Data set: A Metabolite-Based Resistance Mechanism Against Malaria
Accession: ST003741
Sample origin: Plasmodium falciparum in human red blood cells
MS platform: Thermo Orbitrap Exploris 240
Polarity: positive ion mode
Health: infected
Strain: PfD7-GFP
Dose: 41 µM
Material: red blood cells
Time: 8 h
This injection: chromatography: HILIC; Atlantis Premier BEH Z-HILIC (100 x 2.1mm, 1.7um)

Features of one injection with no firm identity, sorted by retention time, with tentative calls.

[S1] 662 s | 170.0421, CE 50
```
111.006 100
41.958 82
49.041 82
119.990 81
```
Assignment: Composition C5H9NNaO4+; not identified further. This ion alone may not settle the call. Some main peaks are unassigned, so the spectrum may be mixed.

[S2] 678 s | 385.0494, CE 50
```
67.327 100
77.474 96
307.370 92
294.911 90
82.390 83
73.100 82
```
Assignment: Composition C10H22KN2O7S2+; not identified further. This ion alone may not settle the call. Some main peaks are unassigned, so the spectrum may be mixed.

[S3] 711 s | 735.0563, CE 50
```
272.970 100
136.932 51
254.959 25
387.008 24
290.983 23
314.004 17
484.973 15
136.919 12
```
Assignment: Best ion formula, uncertain: C20H26KN8O16P2+. This ion alone may not settle the call. Confidence 0.87.

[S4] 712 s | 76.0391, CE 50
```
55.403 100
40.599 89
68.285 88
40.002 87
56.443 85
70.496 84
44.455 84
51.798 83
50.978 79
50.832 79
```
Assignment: Best ion formula, uncertain: C2H6NO2+. Some main peaks are unassigned, so the spectrum may be mixed.

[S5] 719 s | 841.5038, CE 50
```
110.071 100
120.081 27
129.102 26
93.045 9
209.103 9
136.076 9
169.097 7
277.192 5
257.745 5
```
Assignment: Small ions: 169.097 C8H13N2O2+, 136.076 C8H10NO+, 129.102 C6H13N2O+, 120.081 C8H10N+, 110.071 C5H8N3+, 93.045 C5H5N2+. Possible markers: 120.081 (phenylalanine immonium), 110.071 (histidine immonium). No confident formula. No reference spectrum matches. The spectrum may be mixed.

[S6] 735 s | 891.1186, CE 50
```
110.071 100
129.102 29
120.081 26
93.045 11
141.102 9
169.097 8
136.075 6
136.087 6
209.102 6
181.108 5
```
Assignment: Small ions: 169.097 C8H13N2O2+, 141.102 C7H13N2O+, 136.087 C7H10N3+, 136.075 C8H10NO+, 129.102 C6H13N2O+, 120.081 C8H10N+, 110.071 C5H8N3+, 93.045 C5H5N2+. Possible markers: 120.081 (phenylalanine immonium), 110.071 (histidine immonium). No confident formula. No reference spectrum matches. The spectrum may be mixed.

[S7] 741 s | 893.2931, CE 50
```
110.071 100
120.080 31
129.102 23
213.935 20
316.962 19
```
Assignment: Small ions: 129.102 C6H13N2O+, 120.080 C8H10N+, 110.071 C5H8N3+. Possible markers: 120.080 (phenylalanine immonium), 110.071 (histidine immonium). No confident formula. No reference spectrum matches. The spectrum may be mixed.

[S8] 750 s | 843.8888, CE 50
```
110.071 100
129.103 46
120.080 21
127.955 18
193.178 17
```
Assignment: Small ions: 120.080 C8H10N+, 110.071 C5H8N3+. Possible markers: 120.080 (phenylalanine immonium), 110.071 (histidine immonium). No confident formula. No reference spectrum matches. The spectrum may be mixed.

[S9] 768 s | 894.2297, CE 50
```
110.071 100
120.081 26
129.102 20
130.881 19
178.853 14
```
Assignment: Small ions: 129.102 C6H13N2O+, 120.081 C8H10N+, 110.071 C5H8N3+. Possible markers: 120.081 (phenylalanine immonium), 110.071 (histidine immonium). No confident formula. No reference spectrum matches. The spectrum may be mixed.

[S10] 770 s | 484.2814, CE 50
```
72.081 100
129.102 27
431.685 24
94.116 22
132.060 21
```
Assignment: Small ions: 129.102 C6H13N2O+, 72.081 C4H10N+. No confident formula. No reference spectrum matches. The spectrum may be mixed.

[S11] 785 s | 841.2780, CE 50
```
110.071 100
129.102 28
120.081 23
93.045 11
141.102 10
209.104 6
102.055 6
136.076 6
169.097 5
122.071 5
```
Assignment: Small ions: 169.097 C8H13N2O2+, 141.102 C7H13N2O+, 129.102 C6H13N2O+, 120.081 C8H10N+, 110.071 C5H8N3+, 102.055 C4H8NO2+, 93.045 C5H5N2+. Possible markers: 120.081 (phenylalanine immonium), 110.071 (histidine immonium). No confident formula. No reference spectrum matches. The spectrum may be mixed.

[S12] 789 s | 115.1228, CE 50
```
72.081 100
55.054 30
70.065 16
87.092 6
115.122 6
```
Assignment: Likely formula C6H14N2 ([M+H]+, ion C6H15N2+). Confidence 0.74.
Ranked candidates for C6H14N2 [M+H]+: 0.05 2,4,5-trimethylimidazolidine, CC1NC(C)C(C)N1; 0.04 2-methyl-1,3-diazepane, CC1NCCCCN1; 0.04 N'-ethenylbutane-1,4-diamine, C=CNCCCCN; 0.03 2-(aziridin-1-yl)-2-methylpropan-1-amine, CC(C)(CN)N1CC1; 0.84 not listed
Peak formulas, by exact mass: m/z 115.122 precursor; m/z 87.092 C4H11N2+ (C2H4 lost); m/z 72.081 C4H10N+ (C2H5N lost); m/z 70.065 C4H8N+ (C2H7N lost); m/z 55.054 C4H7+ (C2H8N2 lost)

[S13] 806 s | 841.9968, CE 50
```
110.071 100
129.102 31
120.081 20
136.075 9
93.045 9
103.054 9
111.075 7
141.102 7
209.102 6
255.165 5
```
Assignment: Small ions: 141.102 C7H13N2O+, 136.075 C8H10NO+, 129.102 C6H13N2O+, 120.081 C8H10N+, 110.071 C5H8N3+, 103.054 C8H7+, 93.045 C5H5N2+. Possible markers: 120.081 (phenylalanine immonium), 110.071 (histidine immonium). No confident formula. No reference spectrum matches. The spectrum may be mixed.

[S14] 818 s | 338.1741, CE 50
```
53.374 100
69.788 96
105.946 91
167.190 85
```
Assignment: Best ion formula, uncertain: C21H24NO3+. A better scan would help confirm this. Some main peaks are unassigned, so the spectrum may be mixed.

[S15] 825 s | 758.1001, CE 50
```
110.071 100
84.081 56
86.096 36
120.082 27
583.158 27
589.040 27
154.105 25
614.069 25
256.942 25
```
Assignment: Small ions: 110.071 C5H8N3+, 86.096 C5H12N+, 84.081 C5H10N+. Possible markers: 110.071 (histidine immonium), 86.096 (leucine or isoleucine immonium), 84.081 (lysine or pipecolate immonium). No confident formula. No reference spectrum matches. The spectrum may be mixed.

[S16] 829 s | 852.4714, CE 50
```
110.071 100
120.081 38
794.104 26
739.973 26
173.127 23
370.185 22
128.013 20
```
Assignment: Small ions: 120.081 C8H10N+, 110.071 C5H8N3+. Possible markers: 120.081 (phenylalanine immonium), 110.071 (histidine immonium). No confident formula. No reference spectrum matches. The spectrum may be mixed.

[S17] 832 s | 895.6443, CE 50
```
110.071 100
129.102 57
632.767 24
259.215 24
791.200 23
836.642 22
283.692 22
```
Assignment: Small ions: 129.102 C6H13N2O+, 110.071 C5H8N3+. Possible markers: 110.071 (histidine immonium). No confident formula. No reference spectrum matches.

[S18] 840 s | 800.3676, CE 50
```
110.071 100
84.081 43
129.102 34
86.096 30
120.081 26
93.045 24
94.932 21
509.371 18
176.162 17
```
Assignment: Small ions: 129.102 C6H13N2O+, 110.071 C5H8N3+, 93.045 C5H5N2+, 86.096 C5H12N+, 84.081 C5H10N+. Possible markers: 110.071 (histidine immonium), 86.096 (leucine or isoleucine immonium), 84.081 (lysine or pipecolate immonium). No confident formula. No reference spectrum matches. The spectrum may be mixed.

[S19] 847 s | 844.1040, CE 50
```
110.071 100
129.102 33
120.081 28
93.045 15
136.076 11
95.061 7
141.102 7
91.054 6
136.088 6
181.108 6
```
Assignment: Small ions: 141.102 C7H13N2O+, 136.076 C8H10NO+, 129.102 C6H13N2O+, 120.081 C8H10N+, 110.071 C5H8N3+, 95.061 C5H7N2+, 93.045 C5H5N2+, 91.054 C7H7+. Possible markers: 120.081 (phenylalanine immonium), 110.071 (histidine immonium). No confident formula. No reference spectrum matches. The spectrum may be mixed.

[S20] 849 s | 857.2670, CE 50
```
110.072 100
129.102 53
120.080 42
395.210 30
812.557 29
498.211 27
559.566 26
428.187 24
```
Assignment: Small ions: 129.102 C6H13N2O+, 120.080 C8H10N+, 110.072 C5H8N3+. Possible markers: 120.080 (phenylalanine immonium), 110.072 (histidine immonium). No confident formula. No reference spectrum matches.

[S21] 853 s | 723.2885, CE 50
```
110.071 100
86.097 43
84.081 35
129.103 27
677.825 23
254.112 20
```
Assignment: Small ions: 110.071 C5H8N3+, 86.097 C5H12N+, 84.081 C5H10N+. Possible markers: 110.071 (histidine immonium), 86.097 (leucine or isoleucine immonium), 84.081 (lysine or pipecolate immonium). No confident formula. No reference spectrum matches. The spectrum may be mixed.

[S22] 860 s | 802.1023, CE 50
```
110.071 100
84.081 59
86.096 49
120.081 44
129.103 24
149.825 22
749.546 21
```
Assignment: Small ions: 120.081 C8H10N+, 110.071 C5H8N3+, 86.096 C5H12N+, 84.081 C5H10N+. Possible markers: 120.081 (phenylalanine immonium), 110.071 (histidine immonium), 86.096 (leucine or isoleucine immonium). No confident formula. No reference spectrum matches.

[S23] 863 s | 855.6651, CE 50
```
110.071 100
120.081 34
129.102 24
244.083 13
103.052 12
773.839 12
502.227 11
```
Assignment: Small ions: 129.102 C6H13N2O+, 120.081 C8H10N+, 110.071 C5H8N3+. Possible markers: 120.081 (phenylalanine immonium), 110.071 (histidine immonium). No confident formula. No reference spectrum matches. The spectrum may be mixed.

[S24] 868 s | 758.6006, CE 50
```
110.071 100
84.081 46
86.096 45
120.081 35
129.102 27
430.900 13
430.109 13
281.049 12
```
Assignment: Small ions: 129.102 C6H13N2O+, 120.081 C8H10N+, 110.071 C5H8N3+, 86.096 C5H12N+, 84.081 C5H10N+. Possible markers: 120.081 (phenylalanine immonium), 110.071 (histidine immonium), 86.096 (leucine or isoleucine immonium). No confident formula. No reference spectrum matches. The spectrum may be mixed.

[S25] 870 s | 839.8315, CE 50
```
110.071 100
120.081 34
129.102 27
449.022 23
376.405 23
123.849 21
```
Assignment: Small ions: 129.102 C6H13N2O+, 110.071 C5H8N3+. Possible markers: 110.071 (histidine immonium). No confident formula. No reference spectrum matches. The spectrum may be mixed.

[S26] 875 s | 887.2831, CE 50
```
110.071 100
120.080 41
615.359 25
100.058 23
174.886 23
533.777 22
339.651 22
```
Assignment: Small ions: 120.080 C8H10N+, 110.071 C5H8N3+. Possible markers: 120.080 (phenylalanine immonium), 110.071 (histidine immonium). No confident formula. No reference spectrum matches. The spectrum may be mixed.

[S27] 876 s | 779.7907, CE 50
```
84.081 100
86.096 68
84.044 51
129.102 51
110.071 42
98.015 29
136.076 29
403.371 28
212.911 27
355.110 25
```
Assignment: Small ions: 129.102 C6H13N2O+, 110.071 C5H8N3+, 86.096 C5H12N+, 84.081 C5H10N+, 84.044 C4H6NO+. Possible markers: 110.071 (histidine immonium), 86.096 (leucine or isoleucine immonium), 84.081 (lysine or pipecolate immonium). No confident formula. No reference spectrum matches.

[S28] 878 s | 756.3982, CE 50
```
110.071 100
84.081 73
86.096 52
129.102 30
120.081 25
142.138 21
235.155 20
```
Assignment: Small ions: 129.102 C6H13N2O+, 120.081 C8H10N+, 110.071 C5H8N3+, 86.096 C5H12N+, 84.081 C5H10N+. Possible markers: 120.081 (phenylalanine immonium), 110.071 (histidine immonium), 86.096 (leucine or isoleucine immonium). No confident formula. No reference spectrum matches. The spectrum may be mixed.

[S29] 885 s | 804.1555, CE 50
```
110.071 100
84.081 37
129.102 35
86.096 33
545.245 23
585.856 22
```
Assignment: Small ions: 129.102 C6H13N2O+, 110.071 C5H8N3+, 86.096 C5H12N+, 84.081 C5H10N+. Possible markers: 110.071 (histidine immonium), 86.096 (leucine or isoleucine immonium), 84.081 (lysine or pipecolate immonium). No confident formula. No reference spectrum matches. The spectrum may be mixed.

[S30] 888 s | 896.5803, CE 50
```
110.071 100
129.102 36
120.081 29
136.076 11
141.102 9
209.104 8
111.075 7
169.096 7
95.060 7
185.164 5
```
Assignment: Small ions: 141.102 C7H13N2O+, 136.076 C8H10NO+, 129.102 C6H13N2O+, 120.081 C8H10N+, 110.071 C5H8N3+, 95.060 C5H7N2+. Possible markers: 120.081 (phenylalanine immonium), 110.071 (histidine immonium). No confident formula. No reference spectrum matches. The spectrum may be mixed.

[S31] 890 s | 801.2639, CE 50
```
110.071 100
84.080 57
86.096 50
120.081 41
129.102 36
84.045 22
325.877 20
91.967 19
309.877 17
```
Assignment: Small ions: 129.102 C6H13N2O+, 120.081 C8H10N+, 110.071 C5H8N3+, 86.096 C5H12N+, 84.080 C5H10N+. Possible markers: 120.081 (phenylalanine immonium), 110.071 (histidine immonium), 86.096 (leucine or isoleucine immonium). No confident formula. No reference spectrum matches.

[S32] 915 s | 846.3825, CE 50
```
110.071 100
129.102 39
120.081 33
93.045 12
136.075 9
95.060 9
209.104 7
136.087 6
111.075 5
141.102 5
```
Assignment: Small ions: 141.102 C7H13N2O+, 136.087 C7H10N3+, 136.075 C8H10NO+, 129.102 C6H13N2O+, 120.081 C8H10N+, 110.071 C5H8N3+, 95.060 C5H7N2+, 93.045 C5H5N2+. Possible markers: 120.081 (phenylalanine immonium), 110.071 (histidine immonium). No confident formula. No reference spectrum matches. The spectrum may be mixed.

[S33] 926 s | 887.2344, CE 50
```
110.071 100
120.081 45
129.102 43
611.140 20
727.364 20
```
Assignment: Small ions: 129.102 C6H13N2O+, 120.081 C8H10N+, 110.071 C5H8N3+. Possible markers: 120.081 (phenylalanine immonium), 110.071 (histidine immonium). No confident formula. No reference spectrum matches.

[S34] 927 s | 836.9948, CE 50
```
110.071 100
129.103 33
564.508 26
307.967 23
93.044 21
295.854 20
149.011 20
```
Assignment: Small ions: 110.071 C5H8N3+, 93.044 C5H5N2+. Possible markers: 110.071 (histidine immonium). No confident formula. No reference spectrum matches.
